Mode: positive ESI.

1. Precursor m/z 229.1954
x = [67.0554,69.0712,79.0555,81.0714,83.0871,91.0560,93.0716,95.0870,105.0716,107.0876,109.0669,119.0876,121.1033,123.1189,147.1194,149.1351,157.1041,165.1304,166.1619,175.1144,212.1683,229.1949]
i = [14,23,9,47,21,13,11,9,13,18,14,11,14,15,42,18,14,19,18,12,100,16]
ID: Best ion formula, uncertain: C17H25+. This spectrum alone may not be enough to confirm it. Observed at 4.7 min.

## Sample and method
Species: Mus musculus
Acquired on: Q Exactive
Study: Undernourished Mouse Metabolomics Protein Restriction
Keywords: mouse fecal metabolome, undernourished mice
